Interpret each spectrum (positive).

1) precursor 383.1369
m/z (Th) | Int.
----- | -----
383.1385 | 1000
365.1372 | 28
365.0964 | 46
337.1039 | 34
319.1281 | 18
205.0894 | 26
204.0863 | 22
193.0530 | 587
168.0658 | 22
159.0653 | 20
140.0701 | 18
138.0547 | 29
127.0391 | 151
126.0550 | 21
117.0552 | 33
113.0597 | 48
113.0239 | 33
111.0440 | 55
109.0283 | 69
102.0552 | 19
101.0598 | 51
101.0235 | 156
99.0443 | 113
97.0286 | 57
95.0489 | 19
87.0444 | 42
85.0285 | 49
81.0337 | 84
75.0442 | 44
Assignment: Low-mass fragments fit 127.0391 C6H7O3+, 111.0440 C6H7O2+, 109.0283 C6H5O2+, 101.0598 C5H9O2+, 101.0235 C4H5O3+, 99.0443 C5H7O2+, 97.0286 C5H5O2+, 81.0337 C5H5O+. Ranked ion formulas (unconfirmed): C15H27O9S+ (score 0.16, explains 86%). Elutes at 1.0 min.

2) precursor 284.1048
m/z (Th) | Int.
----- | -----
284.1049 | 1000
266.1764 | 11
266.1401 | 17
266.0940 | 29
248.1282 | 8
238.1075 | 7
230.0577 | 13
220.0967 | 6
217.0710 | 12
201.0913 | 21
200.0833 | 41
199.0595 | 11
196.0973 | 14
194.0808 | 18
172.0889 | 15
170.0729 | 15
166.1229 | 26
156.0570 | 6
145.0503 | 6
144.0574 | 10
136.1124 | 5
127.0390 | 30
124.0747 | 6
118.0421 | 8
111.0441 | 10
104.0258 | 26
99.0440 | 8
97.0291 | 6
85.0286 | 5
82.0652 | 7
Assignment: Likely calcium adduct ion: CaC11H20N2O4+. Elutes at 1.3 min.

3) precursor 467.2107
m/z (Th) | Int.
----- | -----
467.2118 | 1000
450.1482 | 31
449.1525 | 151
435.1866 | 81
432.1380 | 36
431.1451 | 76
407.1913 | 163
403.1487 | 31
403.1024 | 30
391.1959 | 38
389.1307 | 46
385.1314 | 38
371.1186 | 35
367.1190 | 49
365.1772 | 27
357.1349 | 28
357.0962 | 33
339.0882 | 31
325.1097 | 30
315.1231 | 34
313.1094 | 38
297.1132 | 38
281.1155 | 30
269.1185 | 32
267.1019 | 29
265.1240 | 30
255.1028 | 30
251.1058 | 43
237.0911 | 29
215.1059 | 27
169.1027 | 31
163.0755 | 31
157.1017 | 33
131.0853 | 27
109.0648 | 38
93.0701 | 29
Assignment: Low-mass fragments fit 157.1017 C12H13+, 131.0853 C10H11+, 109.0648 C7H9O+, 93.0701 C7H9+. Elutes at 3.3 min.

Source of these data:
Source given for the study: environmental samples
Acquired on: Q Exactive
Method: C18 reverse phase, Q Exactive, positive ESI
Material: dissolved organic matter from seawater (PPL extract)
Extract: solid phase extraction (PPL), methanol
Data set: Lab ETNP 2017 and 2018
